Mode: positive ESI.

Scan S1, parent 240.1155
(55.0551,47%)(C4H7+) (57.0707,47%)(C4H9+) (69.0705,100%)(C5H9+) (71.0862,23%)(C5H11+) (81.0703,29%)(C6H9+)
(83.0861,72%)(C6H11+) (93.0702,23%)(C7H9+) (95.0859,31%)(C7H11+) (97.0650,19%)(C6H9O+) (97.1016,38%)(C7H13+)
(107.0856,25%)(C8H11+) (109.1014,26%)(C8H13+) (111.0806,19%)(C7H11O+) (121.1007,20%)(C9H13+) (135.1169,23%)(C10H15+)
(149.1327,24%)(C11H17+ (loss of C2H2ClNO)) (205.1958,52%) (223.2058,49%)
Annotation: Ion formula probably C13H19ClNO+. RT 9.2 min.

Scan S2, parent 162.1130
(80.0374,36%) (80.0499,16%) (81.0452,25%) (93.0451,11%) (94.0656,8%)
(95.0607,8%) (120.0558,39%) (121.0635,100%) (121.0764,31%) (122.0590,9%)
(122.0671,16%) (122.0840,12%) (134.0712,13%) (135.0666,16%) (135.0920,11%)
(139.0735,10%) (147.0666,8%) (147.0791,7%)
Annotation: Ion formula C7H16NO3+; adduct and structure open. A better scan would help confirm this. Some main peaks are unassigned, so the spectrum may be mixed. RT 9.6 min.

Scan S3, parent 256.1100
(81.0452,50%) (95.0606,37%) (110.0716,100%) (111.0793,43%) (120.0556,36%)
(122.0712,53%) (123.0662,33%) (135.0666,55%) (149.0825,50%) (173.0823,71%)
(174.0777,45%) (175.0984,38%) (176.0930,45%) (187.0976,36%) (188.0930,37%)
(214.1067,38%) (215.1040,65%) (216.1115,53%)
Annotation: Low-mass fragments fit 95.0606 C5H7N2+, 81.0452 C4H5N2+. RT 10.8 min.

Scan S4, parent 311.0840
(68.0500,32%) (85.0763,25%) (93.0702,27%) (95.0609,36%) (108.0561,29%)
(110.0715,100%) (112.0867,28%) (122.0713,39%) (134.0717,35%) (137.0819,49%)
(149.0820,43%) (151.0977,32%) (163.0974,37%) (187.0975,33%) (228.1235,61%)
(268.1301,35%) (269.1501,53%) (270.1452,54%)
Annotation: Low-mass fragments fit 95.0609 C5H7N2+, 93.0702 C7H9+, 85.0763 C4H9N2+, 68.0500 C4H6N+. RT 10.9 min.

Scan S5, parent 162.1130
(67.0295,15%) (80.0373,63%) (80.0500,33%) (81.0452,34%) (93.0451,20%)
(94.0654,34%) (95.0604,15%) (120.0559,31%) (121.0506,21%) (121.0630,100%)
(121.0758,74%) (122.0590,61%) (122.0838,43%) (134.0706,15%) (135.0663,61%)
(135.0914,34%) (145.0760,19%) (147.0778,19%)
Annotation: Ion formula C7H16NO3+; adduct and structure open. A better scan would help confirm this. Some main peaks are unassigned, so the spectrum may be mixed. RT 11.1 min.

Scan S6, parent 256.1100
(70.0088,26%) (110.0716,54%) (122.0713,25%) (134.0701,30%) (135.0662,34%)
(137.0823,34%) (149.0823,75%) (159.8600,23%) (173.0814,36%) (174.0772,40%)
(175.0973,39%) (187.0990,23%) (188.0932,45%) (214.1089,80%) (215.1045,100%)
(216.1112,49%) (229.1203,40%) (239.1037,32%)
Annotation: Probably not a sample metabolite as such: magnesium adduct ion, MgC18H16+. RT 11.6 min.

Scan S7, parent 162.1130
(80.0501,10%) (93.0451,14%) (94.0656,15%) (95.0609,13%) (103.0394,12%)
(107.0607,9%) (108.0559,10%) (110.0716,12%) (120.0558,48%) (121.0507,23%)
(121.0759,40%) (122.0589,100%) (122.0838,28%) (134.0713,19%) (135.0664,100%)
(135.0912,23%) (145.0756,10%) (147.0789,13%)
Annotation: Ion formula C7H16NO3+; adduct and structure open. A better scan would help confirm this. RT 12.1 min.

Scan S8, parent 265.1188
(59.0611,16%)(C2H7N2+) (85.0765,15%)(C4H9N2+) (95.0608,7%)(C5H7N2+) (97.0764,7%)(C5H9N2+) (109.0763,10%)(C6H9N2+)
(110.0716,35%) (111.0919,8%)(C6H11N2+) (112.0872,16%) (122.0715,7%) (134.0714,6%)
(136.0871,10%) (137.0823,7%) (149.0819,8%)(C6H13O4+) (151.0976,9%) (224.0929,12%)(C11H14NO4+ (loss of C2H3N))
(225.1010,9%)(C11H15NO4+•) (238.1094,8%) (265.1195,100%)(C13H17N2O4+ (precursor))
Annotation: Ion formula probably C13H17N2O4+. A better scan would help confirm this. RT 12.1 min.

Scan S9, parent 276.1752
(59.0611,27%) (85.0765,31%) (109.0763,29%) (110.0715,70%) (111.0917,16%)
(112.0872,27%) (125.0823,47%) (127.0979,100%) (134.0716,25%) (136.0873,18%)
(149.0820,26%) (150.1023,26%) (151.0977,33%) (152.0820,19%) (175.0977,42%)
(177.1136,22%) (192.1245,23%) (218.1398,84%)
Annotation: Low-mass fragments fit 111.0917 C6H11N2+, 85.0765 C4H9N2+, 59.0611 C2H7N2+. RT 12.1 min.

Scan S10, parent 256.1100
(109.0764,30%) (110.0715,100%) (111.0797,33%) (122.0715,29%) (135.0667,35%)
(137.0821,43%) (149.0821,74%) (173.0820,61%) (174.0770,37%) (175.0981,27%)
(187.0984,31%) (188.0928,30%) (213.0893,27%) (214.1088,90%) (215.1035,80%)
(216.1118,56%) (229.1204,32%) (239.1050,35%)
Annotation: Probably not a sample metabolite as such: magnesium adduct ion, MgC18H16+. RT 12.1 min.

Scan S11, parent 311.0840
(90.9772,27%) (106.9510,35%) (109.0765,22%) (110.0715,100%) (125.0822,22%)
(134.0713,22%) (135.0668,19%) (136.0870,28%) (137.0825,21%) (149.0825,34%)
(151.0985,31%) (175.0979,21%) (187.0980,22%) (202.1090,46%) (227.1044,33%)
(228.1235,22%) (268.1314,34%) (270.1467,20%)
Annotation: Low-mass fragments fit 109.0765 C6H9N2+. RT 12.1 min.

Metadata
Source given for the study: chemicals
MS platform: Q Exactive Plus
Preparation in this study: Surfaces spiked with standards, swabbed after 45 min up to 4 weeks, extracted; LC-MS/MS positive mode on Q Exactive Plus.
Material: hydroxybupropion
Dose: 0.00001 uM
Setting: Metal surface
Time: 40320 min
Project: Swabbing Project Massive Documents data
Tags: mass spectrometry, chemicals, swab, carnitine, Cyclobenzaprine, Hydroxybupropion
